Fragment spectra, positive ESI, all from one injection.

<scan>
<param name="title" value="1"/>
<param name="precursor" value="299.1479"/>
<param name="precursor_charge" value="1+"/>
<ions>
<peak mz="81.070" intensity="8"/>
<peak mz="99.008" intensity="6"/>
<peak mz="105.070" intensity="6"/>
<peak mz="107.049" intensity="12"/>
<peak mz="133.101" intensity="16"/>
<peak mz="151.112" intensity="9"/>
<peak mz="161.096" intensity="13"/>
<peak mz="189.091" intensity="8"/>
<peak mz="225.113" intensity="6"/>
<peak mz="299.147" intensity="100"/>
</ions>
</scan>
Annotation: Small ions: 161.096 C11H13O+, 151.112 C10H15O+, 133.101 C10H13+, 107.049 C7H7O+, 105.070 C8H9+, 99.008 C4H3O3+, 81.070 C6H9+. RT = 190 s

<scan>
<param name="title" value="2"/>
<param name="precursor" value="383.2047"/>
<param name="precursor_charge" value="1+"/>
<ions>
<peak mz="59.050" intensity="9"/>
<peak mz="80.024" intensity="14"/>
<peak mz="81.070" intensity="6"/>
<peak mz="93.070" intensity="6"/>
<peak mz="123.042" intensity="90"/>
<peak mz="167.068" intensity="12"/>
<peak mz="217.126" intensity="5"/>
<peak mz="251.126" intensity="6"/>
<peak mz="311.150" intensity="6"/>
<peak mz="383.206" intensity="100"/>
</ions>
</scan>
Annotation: [M+Na]+ of C18H32O7; best candidate, uncertain: Tributyl citrate, CCCCOC(=O)CC(O)(CC(=O)OCCCC)C(=O)OCCCC. This scan alone may not settle the call. RT = 199 s.
Assigned peaks: 383.206 C18H32NaO7+ (precursor); 251.126 C12H20NaO4+ loss of C6H12O3; 167.068 C7H12NaO3+; 123.042 C5H8NaO2+; 93.070 C7H9+; 81.070 C6H9+; 59.050 C3H7O+
Ranked candidates for C18H32O7 [M+Na]+: Tributyl citrate, CCCCOC(=O)CC(O)(CC(=O)OCCCC)C(=O)OCCCC: 51%; not listed: 49%

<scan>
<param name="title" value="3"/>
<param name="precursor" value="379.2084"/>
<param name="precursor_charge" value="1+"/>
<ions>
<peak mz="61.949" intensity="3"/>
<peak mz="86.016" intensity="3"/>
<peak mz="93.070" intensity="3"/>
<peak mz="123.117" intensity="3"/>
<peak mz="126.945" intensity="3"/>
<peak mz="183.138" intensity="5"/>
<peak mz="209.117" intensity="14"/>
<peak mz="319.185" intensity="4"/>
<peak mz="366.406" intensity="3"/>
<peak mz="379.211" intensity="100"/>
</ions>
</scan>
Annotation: Best ion formula, uncertain: C19H32NaO6+. This scan alone may not settle the call. RT = 193 s.
Assigned peaks: 379.211 C19H32NaO6+ (precursor); 209.117 C12H17O3+ loss of C7H15NaO3; 183.138 C11H19O2+ loss of C8H13NaO4; 123.117 C9H15+; 93.070 C7H9+

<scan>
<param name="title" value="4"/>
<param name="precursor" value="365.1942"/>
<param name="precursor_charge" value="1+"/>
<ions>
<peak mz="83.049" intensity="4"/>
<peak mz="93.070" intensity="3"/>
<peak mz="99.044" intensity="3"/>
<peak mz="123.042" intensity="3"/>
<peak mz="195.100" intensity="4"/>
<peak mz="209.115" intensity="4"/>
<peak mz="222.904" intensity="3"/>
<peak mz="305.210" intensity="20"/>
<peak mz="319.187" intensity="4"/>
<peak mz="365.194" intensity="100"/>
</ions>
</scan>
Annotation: Likely formula C18H30O6 ([M+Na]+, ion C18H30NaO6+). This scan alone may not settle the call. RT = 211 s.
Assigned peaks: 365.194 C18H30NaO6+ (precursor); 319.187 C17H28NaO4+ loss of CH2O2; 209.115 C10H18NaO3+ loss of C8H12O3; 195.100 C9H16NaO3+ loss of C9H14O3; 123.042 C5H8NaO2+; 99.044 C5H7O2+; 93.070 C7H9+; 83.049 C5H7O+

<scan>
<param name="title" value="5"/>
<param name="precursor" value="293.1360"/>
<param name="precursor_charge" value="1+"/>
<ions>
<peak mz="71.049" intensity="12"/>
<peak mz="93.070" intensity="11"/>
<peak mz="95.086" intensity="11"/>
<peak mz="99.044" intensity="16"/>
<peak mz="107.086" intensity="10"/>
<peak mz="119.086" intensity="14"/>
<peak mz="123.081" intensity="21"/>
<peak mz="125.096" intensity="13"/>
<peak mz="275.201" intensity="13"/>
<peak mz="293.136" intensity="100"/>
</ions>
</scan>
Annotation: Best ion formula, uncertain: C14H22NaO5+. The call may need more than this one scan. RT = 191 s.
Assigned peaks: 293.136 C14H22NaO5+ (precursor); 125.096 C8H13O+ loss of C6H9NaO4; 123.081 C8H11O+ loss of C6H11NaO4; 119.086 C9H11+ loss of C5H11NaO5; 107.086 C8H11+ loss of C6H11NaO5; 99.044 C5H7O2+ loss of C9H15NaO3; 95.086 C7H11+ loss of C7H11NaO5; 93.070 C7H9+; 71.049 C4H7O+

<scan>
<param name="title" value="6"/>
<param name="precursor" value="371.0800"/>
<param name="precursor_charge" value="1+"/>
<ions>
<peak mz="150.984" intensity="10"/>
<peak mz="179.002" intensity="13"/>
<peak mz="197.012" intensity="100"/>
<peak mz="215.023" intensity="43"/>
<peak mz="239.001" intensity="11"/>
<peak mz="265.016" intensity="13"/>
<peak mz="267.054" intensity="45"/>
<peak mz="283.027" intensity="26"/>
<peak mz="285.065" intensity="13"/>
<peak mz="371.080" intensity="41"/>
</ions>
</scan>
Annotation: Formula candidates: C16H19O8S+ (77% of fragment height). Assuming C16H19O8S+: fragment formulas: 283.027 C12H11O6S+, 267.054 C9H15O7S+, 265.016 C12H9O5S+, 239.001 C10H7O5S+, 215.023 C5H11O7S+, 197.012 C5H9O6S+, 179.002 C5H7O5S+. RT = 184 s

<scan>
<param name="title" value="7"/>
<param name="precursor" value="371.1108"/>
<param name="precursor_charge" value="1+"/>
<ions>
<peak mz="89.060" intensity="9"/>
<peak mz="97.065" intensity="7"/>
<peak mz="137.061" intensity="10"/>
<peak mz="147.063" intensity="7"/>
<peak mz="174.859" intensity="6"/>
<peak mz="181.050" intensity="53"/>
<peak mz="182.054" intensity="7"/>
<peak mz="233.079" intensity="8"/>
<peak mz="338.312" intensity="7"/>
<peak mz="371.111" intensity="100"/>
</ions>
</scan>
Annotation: Likely formula C18H20O7 ([M+Na]+, ion C18H20NaO7+). This scan alone may not settle the call. RT = 196 s.
Assigned peaks: 371.111 C18H20NaO7+ (precursor); 233.079 C11H14NaO4+ loss of C7H6O3; 181.050 C9H9O4+ loss of C9H11NaO3; 97.065 C6H9O+; 89.060 C4H9O2+

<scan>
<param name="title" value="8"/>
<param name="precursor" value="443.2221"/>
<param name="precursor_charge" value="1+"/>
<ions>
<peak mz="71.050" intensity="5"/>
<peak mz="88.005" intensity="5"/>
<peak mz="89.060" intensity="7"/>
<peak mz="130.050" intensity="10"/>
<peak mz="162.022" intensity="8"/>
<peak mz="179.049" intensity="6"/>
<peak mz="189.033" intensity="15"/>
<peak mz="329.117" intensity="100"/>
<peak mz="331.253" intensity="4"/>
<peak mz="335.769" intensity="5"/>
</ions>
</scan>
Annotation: Small ions: 130.050 C5H8NO3+, 89.060 C4H9O2+. RT = 201 s

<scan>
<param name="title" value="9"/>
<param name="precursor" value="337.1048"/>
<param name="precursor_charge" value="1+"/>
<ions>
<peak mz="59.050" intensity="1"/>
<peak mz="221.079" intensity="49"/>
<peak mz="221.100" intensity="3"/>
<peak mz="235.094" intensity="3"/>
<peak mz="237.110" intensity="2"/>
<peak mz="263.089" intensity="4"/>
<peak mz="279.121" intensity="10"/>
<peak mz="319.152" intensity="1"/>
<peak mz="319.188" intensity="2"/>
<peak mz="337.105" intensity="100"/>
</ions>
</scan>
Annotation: Best ion formula, uncertain: C15H22KO6+. Another ion of the same compound would help confirm this. RT = 189 s

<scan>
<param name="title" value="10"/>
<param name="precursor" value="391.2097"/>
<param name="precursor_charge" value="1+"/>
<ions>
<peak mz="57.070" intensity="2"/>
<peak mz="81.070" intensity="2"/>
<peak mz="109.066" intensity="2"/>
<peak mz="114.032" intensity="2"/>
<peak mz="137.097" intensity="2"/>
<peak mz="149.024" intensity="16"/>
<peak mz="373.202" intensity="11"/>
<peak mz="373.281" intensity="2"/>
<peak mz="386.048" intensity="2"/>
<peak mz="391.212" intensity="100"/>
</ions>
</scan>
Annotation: Likely formula C20H32O6 ([M+Na]+, ion C20H32NaO6+). RT = 200 s.
Assigned peaks: 391.212 C20H32NaO6+ (precursor); 149.024 C8H5O3+; 109.066 C7H9O+; 81.070 C6H9+; 57.070 C4H9+

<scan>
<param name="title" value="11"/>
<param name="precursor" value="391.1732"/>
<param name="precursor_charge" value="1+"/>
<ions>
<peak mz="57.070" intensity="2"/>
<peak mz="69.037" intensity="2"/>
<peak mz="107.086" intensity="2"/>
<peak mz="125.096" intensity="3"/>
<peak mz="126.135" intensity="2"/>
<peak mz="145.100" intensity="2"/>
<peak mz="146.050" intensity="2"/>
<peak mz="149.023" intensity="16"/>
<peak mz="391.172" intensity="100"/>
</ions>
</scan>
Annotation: Formula candidates: C19H28NaO7+ (62% of fragment height). Small ions: 125.096 C8H13O+, 107.086 C8H11+, 57.070 C4H9+. RT = 216 s

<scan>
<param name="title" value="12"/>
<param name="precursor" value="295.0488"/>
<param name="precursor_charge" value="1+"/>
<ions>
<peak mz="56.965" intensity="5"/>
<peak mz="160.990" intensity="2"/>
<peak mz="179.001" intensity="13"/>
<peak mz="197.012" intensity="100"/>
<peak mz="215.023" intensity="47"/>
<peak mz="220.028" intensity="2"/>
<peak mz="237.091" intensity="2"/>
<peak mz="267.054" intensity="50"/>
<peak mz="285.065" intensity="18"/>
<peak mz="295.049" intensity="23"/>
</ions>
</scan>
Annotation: Reads as metal adduct ion. RT = 184 s

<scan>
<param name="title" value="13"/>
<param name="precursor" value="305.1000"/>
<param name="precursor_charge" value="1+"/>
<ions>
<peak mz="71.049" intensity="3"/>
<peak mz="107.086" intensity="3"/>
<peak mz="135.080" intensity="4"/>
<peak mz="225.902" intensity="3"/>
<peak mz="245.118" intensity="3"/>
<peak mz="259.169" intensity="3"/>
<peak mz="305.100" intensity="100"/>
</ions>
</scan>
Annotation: Best ion formula, uncertain: C14H18NaO6+. This scan alone may not settle the call. RT = 197 s.
Assigned peaks: 305.100 C14H18NaO6+ (precursor); 135.080 C9H11O+ loss of C5H7NaO5; 107.086 C8H11+ loss of C6H7NaO6; 71.049 C4H7O+
Ranked candidates for C14H18O6 [M+Na]+: diethyl 2,5-dioxobicyclo[2.2.2]octane-1,4-dicarboxylate, CCOC(=O)C12CCC(C(=O)OCC)(CC1=O)C(=O)C2: 22%; not listed: 78%

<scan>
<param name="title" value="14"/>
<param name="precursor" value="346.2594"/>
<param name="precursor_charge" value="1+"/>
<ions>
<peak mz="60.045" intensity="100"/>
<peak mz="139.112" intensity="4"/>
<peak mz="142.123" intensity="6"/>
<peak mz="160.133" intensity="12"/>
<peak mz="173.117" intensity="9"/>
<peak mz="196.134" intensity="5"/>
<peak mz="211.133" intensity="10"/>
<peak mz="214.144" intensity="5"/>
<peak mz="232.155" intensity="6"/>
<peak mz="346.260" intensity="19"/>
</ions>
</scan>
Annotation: Ion formula C18H36NO5+; adduct and structure open. This scan alone may not settle the call. RT = 200 s.
Assigned peaks: 346.260 C18H36NO5+ (precursor); 232.155 C11H22NO4+ loss of C7H14O; 214.144 C11H20NO3+ loss of C7H16O2; 173.117 C9H17O3+ loss of C9H19NO2; 160.133 C8H18NO2+ loss of C10H18O3; 139.112 C9H15O+

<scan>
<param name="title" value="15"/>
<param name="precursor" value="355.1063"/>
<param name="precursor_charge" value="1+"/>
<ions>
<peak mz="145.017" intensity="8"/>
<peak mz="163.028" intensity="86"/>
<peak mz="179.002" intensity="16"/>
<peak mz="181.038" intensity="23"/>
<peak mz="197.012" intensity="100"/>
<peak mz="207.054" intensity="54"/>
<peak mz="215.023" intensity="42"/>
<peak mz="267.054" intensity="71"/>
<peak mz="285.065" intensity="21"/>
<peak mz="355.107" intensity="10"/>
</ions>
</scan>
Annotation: Reads as metal adduct ion. RT = 184 s

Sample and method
Species: Homo sapiens
MS platform: Q Exactive
Time: day 3
Clinical group: Staphylococcus aureus device infection
Treatment: bacteriophage therapy with antibiotics
Method: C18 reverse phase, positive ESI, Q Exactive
Material: skin swab
Extract: ethanol-water (1:1)
Study: Bacteriophage
Keywords: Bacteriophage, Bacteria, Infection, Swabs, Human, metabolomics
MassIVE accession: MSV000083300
